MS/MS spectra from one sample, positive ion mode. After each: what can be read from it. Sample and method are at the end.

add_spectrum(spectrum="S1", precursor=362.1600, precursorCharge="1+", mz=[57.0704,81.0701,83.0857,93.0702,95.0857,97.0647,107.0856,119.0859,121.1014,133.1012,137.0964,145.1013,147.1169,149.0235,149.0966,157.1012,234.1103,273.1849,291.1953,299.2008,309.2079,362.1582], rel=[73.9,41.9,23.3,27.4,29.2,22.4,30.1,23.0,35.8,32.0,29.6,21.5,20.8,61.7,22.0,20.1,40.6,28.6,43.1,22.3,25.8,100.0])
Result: Best ion formula, uncertain: C19H24NO6+. (p = 0.53). RT = 3.0 min.
Fragment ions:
  362.1582 C19H24NO6+ precursor
  157.1012 C12H13+
  149.0966 C10H13O+
  149.0235 C8H5O3+
  147.1169 C11H15+
  145.1013 C11H13+
  137.0964 C9H13O+
  133.1012 C10H13+
  121.1014 C9H13+
  119.0859 C9H11+
  107.0856 C8H11+
  97.0647 C6H9O+
  95.0857 C7H11+
  93.0702 C7H9+
  83.0857 C6H11+
  81.0701 C6H9+
  57.0704 C4H9+

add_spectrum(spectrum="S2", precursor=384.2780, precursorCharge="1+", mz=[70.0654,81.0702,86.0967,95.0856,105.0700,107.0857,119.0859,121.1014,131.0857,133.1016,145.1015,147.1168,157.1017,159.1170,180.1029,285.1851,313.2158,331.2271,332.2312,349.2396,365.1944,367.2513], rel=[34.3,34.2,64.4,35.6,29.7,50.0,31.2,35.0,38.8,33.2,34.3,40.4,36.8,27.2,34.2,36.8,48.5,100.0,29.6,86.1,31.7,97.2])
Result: Losses from the precursor: NH3 to 367.2513, H2O + NH3 to 349.2396. Low-mass fragments fit 159.1170 C12H15+, 157.1017 C12H13+, 147.1168 C11H15+, 145.1015 C11H13+, 133.1016 C10H13+, 131.0857 C10H11+, 121.1014 C9H13+, 119.0859 C9H11+, 107.0857 C8H11+, 105.0700 C8H9+, 95.0856 C7H11+, 86.0967 C5H12N+, 81.0702 C6H9+, 70.0654 C4H8N+. Possible markers: 86.0967 (leucine or isoleucine immonium), 70.0654 (proline immonium). RT = 3.0 min

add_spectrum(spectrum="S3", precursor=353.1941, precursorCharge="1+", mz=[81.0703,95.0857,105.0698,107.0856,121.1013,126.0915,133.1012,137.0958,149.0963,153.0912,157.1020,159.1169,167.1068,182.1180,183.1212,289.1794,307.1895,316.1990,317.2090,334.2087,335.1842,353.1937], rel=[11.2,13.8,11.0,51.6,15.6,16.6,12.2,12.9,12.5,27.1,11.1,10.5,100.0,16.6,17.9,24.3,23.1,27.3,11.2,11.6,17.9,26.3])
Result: Likely formula C19H28O6 ([M+H]+, ion C19H29O6+). (p = 0.72). RT = 3.2 min.
Fragment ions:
  353.1937 C19H29O6+ precursor
  335.1842 C19H27O5+ (H2O lost)
  307.1895 C18H27O4+ (CH2O2 lost)
  289.1794 C18H25O3+ (CH2O2 + H2O lost)
  167.1068 C10H15O2+
  159.1169 C12H15+
  157.1020 C12H13+
  153.0912 C9H13O2+
  149.0963 C10H13O+
  137.0958 C9H13O+
  133.1012 C10H13+
  121.1013 C9H13+
  107.0856 C8H11+
  105.0698 C8H9+
  95.0857 C7H11+
  81.0703 C6H9+

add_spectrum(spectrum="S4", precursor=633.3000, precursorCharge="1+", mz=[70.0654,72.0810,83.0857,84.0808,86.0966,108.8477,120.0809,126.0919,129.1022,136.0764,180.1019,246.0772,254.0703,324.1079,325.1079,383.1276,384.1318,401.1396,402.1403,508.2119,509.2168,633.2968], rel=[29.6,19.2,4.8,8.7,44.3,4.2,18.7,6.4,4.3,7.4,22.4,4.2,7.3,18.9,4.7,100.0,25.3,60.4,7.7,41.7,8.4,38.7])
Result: Low-mass fragments fit 136.0764 C8H10NO+, 126.0919 C7H12NO+, 120.0809 C8H10N+, 86.0966 C5H12N+, 84.0808 C5H10N+, 72.0810 C4H10N+, 70.0654 C4H8N+. Possible markers: 120.0809 (phenylalanine immonium), 86.0966 (leucine or isoleucine immonium), 70.0654 (proline immonium). RT = 3.3 min

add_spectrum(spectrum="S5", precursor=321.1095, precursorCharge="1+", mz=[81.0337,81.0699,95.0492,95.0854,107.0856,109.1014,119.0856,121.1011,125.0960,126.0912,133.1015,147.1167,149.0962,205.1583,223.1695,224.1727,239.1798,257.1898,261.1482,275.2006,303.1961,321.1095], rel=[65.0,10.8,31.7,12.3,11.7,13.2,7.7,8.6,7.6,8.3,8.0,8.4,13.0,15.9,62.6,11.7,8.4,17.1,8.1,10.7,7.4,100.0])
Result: [M+Na]+ of C18H18O4; probably Enterolactone, O=C1OCC(Cc2cccc(O)c2)C1Cc1cccc(O)c1 or a near isomer. This ion alone may not settle the call. (p = 0.82). RT = 3.7 min.
Fragment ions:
  321.1095 C18H18NaO4+ precursor
  149.0962 C10H13O+
  147.1167 C11H15+
  133.1015 C10H13+
  125.0960 C8H13O+
  121.1011 C9H13+
  119.0856 C9H11+
  109.1014 C8H13+
  107.0856 C8H11+
  95.0854 C7H11+
  95.0492 C6H7O+
  81.0699 C6H9+
  81.0337 C5H5O+

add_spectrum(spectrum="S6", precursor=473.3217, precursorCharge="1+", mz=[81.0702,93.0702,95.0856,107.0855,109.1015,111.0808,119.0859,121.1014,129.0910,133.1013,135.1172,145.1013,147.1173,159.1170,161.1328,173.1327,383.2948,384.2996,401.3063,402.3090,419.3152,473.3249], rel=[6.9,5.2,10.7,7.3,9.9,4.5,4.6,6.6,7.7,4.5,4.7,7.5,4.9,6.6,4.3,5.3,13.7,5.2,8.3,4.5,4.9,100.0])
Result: Best ion formula, uncertain: C27H46NaO5+. A better scan would help confirm this. (p = 0.64). RT = 3.7 min.
Fragment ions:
  473.3249 C27H46NaO5+ precursor
  401.3063 C26H41O3+ (CH5NaO2 lost)
  383.2948 C26H39O2+ (CH7NaO3 lost)
  173.1327 C13H17+
  161.1328 C12H17+
  159.1170 C12H15+
  147.1173 C11H15+
  145.1013 C11H13+
  135.1172 C10H15+
  133.1013 C10H13+
  129.0910 C7H13O2+
  121.1014 C9H13+
  119.0859 C9H11+
  111.0808 C7H11O+
  109.1015 C8H13+
  107.0855 C8H11+
  95.0856 C7H11+
  93.0702 C7H9+
  81.0702 C6H9+

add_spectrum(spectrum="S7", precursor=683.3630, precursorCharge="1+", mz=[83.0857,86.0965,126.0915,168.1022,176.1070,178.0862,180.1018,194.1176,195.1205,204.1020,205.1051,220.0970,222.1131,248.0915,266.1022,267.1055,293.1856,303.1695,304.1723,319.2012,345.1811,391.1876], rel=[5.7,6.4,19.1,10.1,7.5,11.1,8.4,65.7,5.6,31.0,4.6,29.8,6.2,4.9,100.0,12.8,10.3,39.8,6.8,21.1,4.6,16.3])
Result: Low-mass fragments fit 86.0965 C5H12N+, 83.0857 C6H11+. RT = 3.7 min

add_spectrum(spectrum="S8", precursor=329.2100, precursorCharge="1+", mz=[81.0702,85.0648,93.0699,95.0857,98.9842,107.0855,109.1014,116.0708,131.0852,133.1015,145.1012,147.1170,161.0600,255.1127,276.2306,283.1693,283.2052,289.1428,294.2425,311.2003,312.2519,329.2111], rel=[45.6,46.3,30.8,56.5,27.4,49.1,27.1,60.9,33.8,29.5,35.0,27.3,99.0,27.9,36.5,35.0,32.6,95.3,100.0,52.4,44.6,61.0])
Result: Losses from the precursor: H2O to 311.2003, CH2O2 to 283.2052, C2H6O to 283.1693. Low-mass fragments fit 147.1170 C11H15+, 145.1012 C11H13+, 133.1015 C10H13+, 131.0852 C10H11+, 116.0708 C5H10NO2+, 109.1014 C8H13+, 107.0855 C8H11+, 95.0857 C7H11+, 93.0699 C7H9+, 81.0702 C6H9+. RT = 3.8 min

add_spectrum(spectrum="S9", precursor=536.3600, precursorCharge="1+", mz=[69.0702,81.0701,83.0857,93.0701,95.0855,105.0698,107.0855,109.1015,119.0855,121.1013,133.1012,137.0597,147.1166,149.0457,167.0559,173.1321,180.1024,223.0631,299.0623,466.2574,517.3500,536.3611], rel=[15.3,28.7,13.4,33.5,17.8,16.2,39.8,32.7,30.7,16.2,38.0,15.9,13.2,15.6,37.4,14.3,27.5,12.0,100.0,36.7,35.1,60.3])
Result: Low-mass fragments fit 173.1321 C13H17+, 147.1166 C11H15+, 133.1012 C10H13+, 121.1013 C9H13+, 119.0855 C9H11+, 109.1015 C8H13+, 107.0855 C8H11+, 105.0698 C8H9+, 95.0855 C7H11+, 93.0701 C7H9+, 83.0857 C6H11+, 81.0701 C6H9+, 69.0702 C5H9+. RT = 4.1 min

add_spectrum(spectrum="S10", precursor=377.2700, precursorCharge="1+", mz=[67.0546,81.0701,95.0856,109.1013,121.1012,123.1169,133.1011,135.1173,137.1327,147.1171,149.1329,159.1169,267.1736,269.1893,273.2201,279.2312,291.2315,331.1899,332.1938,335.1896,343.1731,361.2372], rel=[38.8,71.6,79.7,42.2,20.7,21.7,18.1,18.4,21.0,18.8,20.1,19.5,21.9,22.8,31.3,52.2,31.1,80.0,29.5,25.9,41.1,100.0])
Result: Best ion formula, uncertain: C23H37O4+. This ion alone may not settle the call. (p = 0.74). RT = 4.2 min.
Fragment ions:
  361.2372 C22H33O4+ (CH4 lost)
  291.2315 C19H31O2+ (C4H6O2 lost)
  279.2312 C18H31O2+ (C5H6O2 lost)
  273.2201 C19H29O+
  159.1169 C12H15+
  149.1329 C11H17+
  147.1171 C11H15+
  137.1327 C10H17+
  135.1173 C10H15+
  133.1011 C10H13+
  123.1169 C9H15+
  121.1012 C9H13+
  109.1013 C8H13+
  95.0856 C7H11+
  81.0701 C6H9+
  67.0546 C5H7+

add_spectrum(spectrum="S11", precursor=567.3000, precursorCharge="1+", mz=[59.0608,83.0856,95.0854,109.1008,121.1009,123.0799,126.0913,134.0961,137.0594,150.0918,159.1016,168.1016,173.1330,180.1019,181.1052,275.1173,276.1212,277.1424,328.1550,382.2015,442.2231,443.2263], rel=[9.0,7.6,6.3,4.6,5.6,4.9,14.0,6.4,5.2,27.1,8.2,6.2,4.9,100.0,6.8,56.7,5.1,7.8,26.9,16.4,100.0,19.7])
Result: Low-mass fragments fit 150.0918 C9H12NO+, 134.0961 C9H12N+, 121.1009 C9H13+, 95.0854 C7H11+, 83.0856 C6H11+, 59.0608 C2H7N2+. RT = 4.4 min

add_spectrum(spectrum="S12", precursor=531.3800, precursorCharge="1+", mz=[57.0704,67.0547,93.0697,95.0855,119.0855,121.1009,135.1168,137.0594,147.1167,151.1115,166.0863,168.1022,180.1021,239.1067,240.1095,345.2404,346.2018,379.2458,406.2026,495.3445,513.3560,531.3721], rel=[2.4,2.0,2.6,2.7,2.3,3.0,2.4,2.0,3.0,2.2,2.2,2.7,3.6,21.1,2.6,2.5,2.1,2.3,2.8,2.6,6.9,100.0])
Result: Low-mass fragments fit 147.1167 C11H15+, 135.1168 C10H15+, 121.1009 C9H13+, 119.0855 C9H11+, 95.0855 C7H11+, 93.0697 C7H9+, 67.0547 C5H7+, 57.0704 C4H9+. RT = 4.7 min

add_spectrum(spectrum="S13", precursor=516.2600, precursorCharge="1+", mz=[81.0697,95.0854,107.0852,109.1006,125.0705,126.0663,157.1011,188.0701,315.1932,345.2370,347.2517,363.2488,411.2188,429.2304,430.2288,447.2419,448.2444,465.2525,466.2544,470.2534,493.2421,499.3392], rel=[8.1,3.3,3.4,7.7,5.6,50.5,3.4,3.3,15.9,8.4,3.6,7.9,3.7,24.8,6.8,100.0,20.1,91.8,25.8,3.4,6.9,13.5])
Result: Low-mass fragments fit 109.1006 C8H13+, 81.0697 C6H9+. RT = 4.8 min

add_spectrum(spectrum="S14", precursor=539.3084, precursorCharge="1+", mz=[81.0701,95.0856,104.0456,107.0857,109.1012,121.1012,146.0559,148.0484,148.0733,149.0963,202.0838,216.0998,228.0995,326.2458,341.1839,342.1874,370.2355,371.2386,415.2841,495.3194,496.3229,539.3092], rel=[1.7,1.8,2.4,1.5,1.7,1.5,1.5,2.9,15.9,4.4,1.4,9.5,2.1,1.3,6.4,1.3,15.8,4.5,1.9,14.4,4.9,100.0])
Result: Likely formula C29H44N2O6 ([M+Na]+, ion C29H44N2NaO6+). (p = 0.74). RT = 5.0 min.
Fragment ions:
  539.3092 C29H44N2NaO6+ precursor
  495.3194 C28H44N2NaO4+ (CO2 lost)
  370.2355 C21H33NNaO3+
  341.1839 C18H26N2NaO3+
  326.2458 C20H33NNaO+
  228.0995 C12H15NNaO2+
  216.0998 C11H15NNaO2+
  202.0838 C10H13NNaO2+
  149.0963 C10H13O+
  148.0733 C7H11NNaO+
  121.1012 C9H13+
  109.1012 C8H13+
  107.0857 C8H11+
  95.0856 C7H11+
  81.0701 C6H9+

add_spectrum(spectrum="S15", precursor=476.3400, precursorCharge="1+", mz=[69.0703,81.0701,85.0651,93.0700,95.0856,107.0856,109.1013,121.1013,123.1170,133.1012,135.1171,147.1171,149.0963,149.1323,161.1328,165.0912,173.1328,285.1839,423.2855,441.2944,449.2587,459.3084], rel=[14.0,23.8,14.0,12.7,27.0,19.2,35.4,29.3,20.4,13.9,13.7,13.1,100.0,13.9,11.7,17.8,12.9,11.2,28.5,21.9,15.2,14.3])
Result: Ranked ion formulas (unconfirmed): C25H50NO5S+, score 0.48. Low-mass fragments fit 173.1328 C13H17+, 161.1328 C12H17+, 149.1323 C11H17+, 147.1171 C11H15+, 135.1171 C10H15+, 133.1012 C10H13+, 123.1170 C9H15+, 121.1013 C9H13+, 109.1013 C8H13+, 107.0856 C8H11+, 95.0856 C7H11+, 93.0700 C7H9+, 85.0651 C5H9O+, 81.0701 C6H9+, 69.0703 C5H9+. RT = 5.0 min

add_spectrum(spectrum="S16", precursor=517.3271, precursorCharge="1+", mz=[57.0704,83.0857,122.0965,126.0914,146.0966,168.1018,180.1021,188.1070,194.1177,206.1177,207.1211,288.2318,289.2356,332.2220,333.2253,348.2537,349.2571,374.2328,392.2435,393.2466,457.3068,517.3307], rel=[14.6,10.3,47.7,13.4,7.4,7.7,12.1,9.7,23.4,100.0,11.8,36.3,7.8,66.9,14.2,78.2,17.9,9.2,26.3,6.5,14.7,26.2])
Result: Best ion formula, uncertain: C29H45N2O6+. (p = 0.78). RT = 5.0 min.
Fragment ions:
  517.3307 C29H45N2O6+ precursor
  457.3068 C27H41N2O4+ (C2H4O2 lost)
  392.2435 C22H34NO5+
  374.2328 C22H32NO4+
  348.2537 C21H34NO3+
  332.2220 C20H30NO3+
  288.2318 C19H30NO+
  206.1177 C12H16NO2+
  194.1177 C11H16NO2+
  188.1070 C12H14NO+
  180.1021 C10H14NO2+
  168.1018 C9H14NO2+
  146.0966 C10H12N+
  126.0914 C7H12NO+
  122.0965 C8H12N+
  83.0857 C6H11+
  57.0704 C4H9+

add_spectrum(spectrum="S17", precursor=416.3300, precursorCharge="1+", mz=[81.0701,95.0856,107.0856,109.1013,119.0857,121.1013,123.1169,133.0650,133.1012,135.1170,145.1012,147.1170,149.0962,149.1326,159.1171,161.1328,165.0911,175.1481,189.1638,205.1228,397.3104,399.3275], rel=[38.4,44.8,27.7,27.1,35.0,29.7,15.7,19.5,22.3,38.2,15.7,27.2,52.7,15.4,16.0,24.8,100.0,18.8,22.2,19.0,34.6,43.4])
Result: Low-mass fragments fit 161.1328 C12H17+, 159.1171 C12H15+, 149.1326 C11H17+, 147.1170 C11H15+, 145.1012 C11H13+, 135.1170 C10H15+, 133.1012 C10H13+, 123.1169 C9H15+, 121.1013 C9H13+, 119.0857 C9H11+, 109.1013 C8H13+, 107.0856 C8H11+, 95.0856 C7H11+, 81.0701 C6H9+. RT = 5.0 min

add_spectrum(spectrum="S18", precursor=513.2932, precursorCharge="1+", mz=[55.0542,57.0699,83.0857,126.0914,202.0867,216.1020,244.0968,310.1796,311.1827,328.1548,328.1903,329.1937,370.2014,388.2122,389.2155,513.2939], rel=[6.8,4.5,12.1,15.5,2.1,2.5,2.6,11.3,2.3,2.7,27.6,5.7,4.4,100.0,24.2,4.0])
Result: Likely formula C29H40N2O6 ([M+H]+, ion C29H41N2O6+). (p = 0.82). RT = 5.0 min.
Fragment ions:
  513.2939 C29H41N2O6+ precursor
  388.2122 C22H30NO5+
  370.2014 C22H28NO4+
  328.1903 C20H26NO3+
  310.1796 C20H24NO2+
  126.0914 C7H12NO+
  83.0857 C6H11+
  57.0699 C4H9+
  55.0542 C4H7+

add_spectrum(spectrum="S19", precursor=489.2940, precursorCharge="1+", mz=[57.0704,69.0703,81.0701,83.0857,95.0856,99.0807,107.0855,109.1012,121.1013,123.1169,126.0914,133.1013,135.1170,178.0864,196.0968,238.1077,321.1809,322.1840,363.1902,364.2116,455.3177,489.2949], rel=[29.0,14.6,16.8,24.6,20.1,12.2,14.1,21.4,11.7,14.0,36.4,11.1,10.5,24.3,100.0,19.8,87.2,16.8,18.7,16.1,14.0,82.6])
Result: Ranked ion formulas (unconfirmed): C27H41N2O6+, score 0.09. Low-mass fragments fit 135.1170 C10H15+, 133.1013 C10H13+, 123.1169 C9H15+, 121.1013 C9H13+, 109.1012 C8H13+, 107.0855 C8H11+, 95.0856 C7H11+, 83.0857 C6H11+, 81.0701 C6H9+, 69.0703 C5H9+, 57.0704 C4H9+. RT = 5.0 min

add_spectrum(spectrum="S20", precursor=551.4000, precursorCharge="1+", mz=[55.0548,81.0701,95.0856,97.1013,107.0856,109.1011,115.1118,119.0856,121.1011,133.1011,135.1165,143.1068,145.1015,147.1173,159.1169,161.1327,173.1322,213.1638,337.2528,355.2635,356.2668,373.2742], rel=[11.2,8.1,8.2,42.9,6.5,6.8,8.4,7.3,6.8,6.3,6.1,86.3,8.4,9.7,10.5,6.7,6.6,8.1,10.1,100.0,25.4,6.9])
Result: Low-mass fragments fit 173.1322 C13H17+, 161.1327 C12H17+, 159.1169 C12H15+, 147.1173 C11H15+, 145.1015 C11H13+, 135.1165 C10H15+, 133.1011 C10H13+, 121.1011 C9H13+, 119.0856 C9H11+, 109.1011 C8H13+, 107.0856 C8H11+, 97.1013 C7H13+, 95.0856 C7H11+, 81.0701 C6H9+, 55.0548 C4H7+. RT = 5.1 min

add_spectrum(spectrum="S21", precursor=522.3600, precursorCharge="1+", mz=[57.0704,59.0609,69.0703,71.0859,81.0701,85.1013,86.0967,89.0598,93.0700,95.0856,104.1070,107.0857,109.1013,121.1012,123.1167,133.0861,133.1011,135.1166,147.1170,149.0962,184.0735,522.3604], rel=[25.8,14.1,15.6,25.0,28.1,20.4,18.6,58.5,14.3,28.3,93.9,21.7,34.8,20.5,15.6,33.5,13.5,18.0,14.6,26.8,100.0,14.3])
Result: Low-mass fragments fit 147.1170 C11H15+, 135.1166 C10H15+, 133.1011 C10H13+, 123.1167 C9H15+, 121.1012 C9H13+, 109.1013 C8H13+, 107.0857 C8H11+, 104.1070 C5H14NO+, 95.0856 C7H11+, 93.0700 C7H9+, 89.0598 C4H9O2+, 86.0967 C5H12N+, 85.1013 C6H13+, 81.0701 C6H9+, 71.0859 C5H11+, 69.0703 C5H9+, 59.0609 C2H7N2+, 57.0704 C4H9+. Possible markers: 104.1070 (choline), 89.0598 (polyethylene glycol unit). RT = 5.2 min

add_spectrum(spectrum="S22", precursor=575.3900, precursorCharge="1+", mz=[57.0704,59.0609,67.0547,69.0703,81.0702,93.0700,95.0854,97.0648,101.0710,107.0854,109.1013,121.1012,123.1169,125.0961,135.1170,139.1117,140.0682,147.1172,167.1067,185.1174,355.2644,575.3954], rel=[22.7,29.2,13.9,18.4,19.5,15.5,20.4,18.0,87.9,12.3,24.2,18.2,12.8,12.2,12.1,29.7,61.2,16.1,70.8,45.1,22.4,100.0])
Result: Low-mass fragments fit 147.1172 C11H15+, 135.1170 C10H15+, 123.1169 C9H15+, 121.1012 C9H13+, 109.1013 C8H13+, 107.0854 C8H11+, 101.0710 C4H9N2O+, 95.0854 C7H11+, 93.0700 C7H9+, 81.0702 C6H9+, 69.0703 C5H9+, 67.0547 C5H7+, 59.0609 C2H7N2+, 57.0704 C4H9+. RT = 5.4 min

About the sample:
Organism or sample type: Rattus norvegicus
Mass spectrometer: Q Exactive
Preparation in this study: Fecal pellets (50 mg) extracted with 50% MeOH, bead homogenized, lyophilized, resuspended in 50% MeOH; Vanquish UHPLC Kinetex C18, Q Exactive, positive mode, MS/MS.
Material: feces
Data set: ONR RatStudy
